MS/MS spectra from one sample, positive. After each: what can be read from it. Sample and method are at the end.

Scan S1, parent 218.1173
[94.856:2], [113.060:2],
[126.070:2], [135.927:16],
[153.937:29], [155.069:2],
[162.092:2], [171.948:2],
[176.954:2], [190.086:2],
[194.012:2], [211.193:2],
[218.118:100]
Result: Tentative composition C13H16NO2+. The call may need more than this one scan. Observed at 388 s.

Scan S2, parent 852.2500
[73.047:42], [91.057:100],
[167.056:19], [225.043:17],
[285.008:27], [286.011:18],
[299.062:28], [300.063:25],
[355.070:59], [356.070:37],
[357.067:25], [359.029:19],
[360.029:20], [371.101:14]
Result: Reads as siloxane background ion. (p = 0.95). Observed at 391 s.

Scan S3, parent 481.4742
[57.070:12] "C4H9+", [89.060:49],
[133.086:29], [198.185:28] "C12H24NO+",
[225.232:35] "C14H29N2+", [226.217:100] "C14H28NO+",
[243.243:27] "C14H31N2O+", [254.247:24] "C16H32NO+",
[281.295:28] "C18H37N2+", [282.278:68] "C18H36NO+ (C12H25NO lost)",
[283.176:12], [283.282:10],
[299.305:12] "C18H39N2O+ (C12H22O lost)", [310.309:12] "C20H40NO+ (C10H21NO lost)"
Result: Ion C30H61N2O2+, likely [M+H]+ of C30H60N2O2; structure open. (p = 0.88). Observed at 397 s.
Ranked candidates for C30H60N2O2 [M+H]+: CCCCCCCCCCCCCCCC(=O)NCCNC(=O)CCCCCCCCCCC (in silico) 16% | other 84%

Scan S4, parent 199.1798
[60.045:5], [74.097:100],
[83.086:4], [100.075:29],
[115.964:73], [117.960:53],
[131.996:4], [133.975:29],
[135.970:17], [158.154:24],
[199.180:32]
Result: Ion C11H23N2O+, likely [M+H]+ of C11H22N2O; structure open. Observed at 403 s.

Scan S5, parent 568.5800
[64.978:5], [281.295:44] "C18H37N2+",
[282.278:100] "C18H36NO+", [283.282:22],
[299.305:30] "C18H39N2O+", [300.310:4],
[537.536:17] "C34H69N2O2+ (CH5N lost)"
Result: Tentatively N-[2-(hexadecanoylamino)ethyl]heptadecanamide, CCCCCCCCCCCCCCCCC(=O)NCCNC(=O)CCCCCCCCCCCCCCC or a related isomer (C35H70N2O2, [M+NH4]+). (p = 0.60). Observed at 443 s.
Ranked candidates for C35H70N2O2 [M+NH4]+: N-[2-(hexadecanoylamino)ethyl]heptadecanamide, CCCCCCCCCCCCCCCCC(=O)NCCNC(=O)CCCCCCCCCCCCCCC 60% | other 40%

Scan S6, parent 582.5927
[281.294:36] "C18H37N2+", [282.278:100] "C18H36NO+",
[283.282:19], [299.305:31] "C18H39N2O+",
[300.308:6], [537.535:20] "C34H69N2O2+ (C2H7N lost)",
[538.539:9]
Result: Likely N-[2-(hexadecanoylamino)ethyl]octadecanamide, CCCCCCCCCCCCCCCCCC(=O)NCCNC(=O)CCCCCCCCCCCCCCC or a close isomer (C36H72N2O2, [M+NH4]+). (p = 0.72). Observed at 457 s.
Ranked candidates for C36H72N2O2 [M+NH4]+: N-[2-(hexadecanoylamino)ethyl]octadecanamide, CCCCCCCCCCCCCCCCCC(=O)NCCNC(=O)CCCCCCCCCCCCCCC 72% | other 28%

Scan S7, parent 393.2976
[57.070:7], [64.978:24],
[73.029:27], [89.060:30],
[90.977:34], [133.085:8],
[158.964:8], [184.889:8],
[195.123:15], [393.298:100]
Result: Tentative composition C22H42NaO4+. Observed at 458 s.

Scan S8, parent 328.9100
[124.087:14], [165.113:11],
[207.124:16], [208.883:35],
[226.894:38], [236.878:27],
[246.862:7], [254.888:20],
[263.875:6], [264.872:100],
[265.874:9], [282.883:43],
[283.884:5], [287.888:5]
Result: Reads as inorganic or metal-containing ion. (p = 0.80). Observed at 466 s.

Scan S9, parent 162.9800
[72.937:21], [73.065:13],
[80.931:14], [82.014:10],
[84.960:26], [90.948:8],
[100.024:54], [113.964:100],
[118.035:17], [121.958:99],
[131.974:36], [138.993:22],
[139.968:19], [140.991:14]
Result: Reads as inorganic or metal-containing ion. (p = 0.80). Observed at 467 s.

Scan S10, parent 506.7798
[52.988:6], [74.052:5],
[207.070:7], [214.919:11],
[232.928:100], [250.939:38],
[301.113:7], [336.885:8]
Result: Reads as inorganic or metal-containing ion. (p = 0.80). Observed at 472 s.

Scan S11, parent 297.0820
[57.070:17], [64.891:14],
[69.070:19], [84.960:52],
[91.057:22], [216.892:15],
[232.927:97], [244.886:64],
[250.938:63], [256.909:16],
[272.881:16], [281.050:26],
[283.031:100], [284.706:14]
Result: By mass alone: 69.070 C5H9+, 57.070 C4H9+. Observed at 504 s.

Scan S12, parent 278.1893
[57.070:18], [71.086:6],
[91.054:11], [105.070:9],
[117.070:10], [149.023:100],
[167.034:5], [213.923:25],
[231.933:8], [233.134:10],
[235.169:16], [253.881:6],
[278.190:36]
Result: The ion is C20H24N+. Much of the strong signal is not assigned to this ion. Observed at 515 s.

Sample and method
Acquired on: Q Exactive
Preparation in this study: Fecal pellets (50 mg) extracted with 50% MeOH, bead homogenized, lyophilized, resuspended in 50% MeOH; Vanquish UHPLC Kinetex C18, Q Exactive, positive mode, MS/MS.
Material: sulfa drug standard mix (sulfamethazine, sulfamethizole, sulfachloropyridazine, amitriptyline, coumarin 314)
Run type: standard
Title: ONR RatStudy
Keywords: Sleep Deprivation
Repository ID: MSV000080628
